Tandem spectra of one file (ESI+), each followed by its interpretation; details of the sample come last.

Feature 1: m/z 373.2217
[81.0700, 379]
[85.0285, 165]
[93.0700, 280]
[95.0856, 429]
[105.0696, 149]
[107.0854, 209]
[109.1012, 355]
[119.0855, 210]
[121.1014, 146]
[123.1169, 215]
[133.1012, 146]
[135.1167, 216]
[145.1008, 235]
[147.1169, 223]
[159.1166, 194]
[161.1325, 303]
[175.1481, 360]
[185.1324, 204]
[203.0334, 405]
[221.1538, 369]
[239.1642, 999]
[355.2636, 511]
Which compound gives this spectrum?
Ion C19H33O7+, likely [M+H]+ of C19H32O7; structure open. Estimated probability 0.85. Observed at 4.3 min.
Peaks:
  81.0700 = C6H9+
  85.0285 = C4H5O2+
  93.0700 = C7H9+
  95.0856 = C7H11+
  105.0696 = C8H9+
  107.0854 = C8H11+
  109.1012 = C8H13+
  119.0855 = C9H11+
  121.1014 = C9H13+
  123.1169 = C9H15+
  133.1012 = C10H13+
  135.1167 = C10H15+
  145.1008 = C11H13+
  147.1169 = C11H15+
  159.1166 = C12H15+
  161.1325 = C12H17+
  175.1481 = C13H19+ loss of C6H14O7
  185.1324 = C14H17+ loss of C5H16O7
  221.1538 = C14H21O2+ loss of C5H12O5
  239.1642 = C14H23O3+ loss of C5H10O4

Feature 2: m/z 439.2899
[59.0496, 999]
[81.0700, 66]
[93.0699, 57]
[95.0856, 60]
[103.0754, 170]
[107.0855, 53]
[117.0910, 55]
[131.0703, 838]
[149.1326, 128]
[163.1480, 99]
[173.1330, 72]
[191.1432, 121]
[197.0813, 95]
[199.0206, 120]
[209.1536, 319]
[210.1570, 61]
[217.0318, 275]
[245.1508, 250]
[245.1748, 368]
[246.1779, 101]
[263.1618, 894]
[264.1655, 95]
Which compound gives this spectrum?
Ion C21H43O9+, likely [M+H]+ of C21H42O9; structure open. Estimated probability 0.78. Observed at 4.3 min.
Peaks:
  59.0496 = C3H7O+
  81.0700 = C6H9+
  93.0699 = C7H9+
  95.0856 = C7H11+
  103.0754 = C5H11O2+
  107.0855 = C8H11+
  117.0910 = C6H13O2+
  131.0703 = C6H11O3+
  149.1326 = C11H17+
  163.1480 = C12H19+
  173.1330 = C13H17+
  191.1432 = C13H19O+
  197.0813 = C10H13O4+
  209.1536 = C13H21O2+
  245.1748 = C13H25O4+ loss of C8H18O5

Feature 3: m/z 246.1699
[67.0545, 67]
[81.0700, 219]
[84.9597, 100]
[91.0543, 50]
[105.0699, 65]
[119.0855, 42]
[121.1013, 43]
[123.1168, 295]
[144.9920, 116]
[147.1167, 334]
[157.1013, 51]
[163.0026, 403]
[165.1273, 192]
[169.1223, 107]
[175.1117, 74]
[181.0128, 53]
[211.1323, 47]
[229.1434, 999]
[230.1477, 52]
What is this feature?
A weak lead: FA 12:2;O2, C12H20O4, [M+NH4]+. Estimated probability 0.68. Observed at 4.0 min.
Peaks:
  67.0545 = C5H7+ loss of C7H17NO4
  81.0700 = C6H9+ loss of C6H15NO4
  91.0543 = C7H7+ loss of C5H17NO4
  105.0699 = C8H9+ loss of C4H15NO4
  119.0855 = C9H11+ loss of C3H13NO4
  121.1013 = C9H13+ loss of C3H11NO4
  123.1168 = C9H15+ loss of C3H9NO4
  147.1167 = C11H15+ loss of CH9NO4
  157.1013 = C12H13+ loss of H11NO4
  165.1273 = C11H17O+ loss of CH7NO3
  169.1223 = C10H17O2+ loss of C2H7NO2
  175.1117 = C12H15O+ loss of H9NO3
  211.1323 = C12H19O3+ loss of H2O + NH3
  229.1434 = C12H21O4+ loss of NH3

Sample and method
Organism: Homo sapiens
MS platform: Q Exactive
Material: urine
Method: C18 RP-UHPLC, positive mode, Q Exactive
Data set: IIN - Seed Urine Data
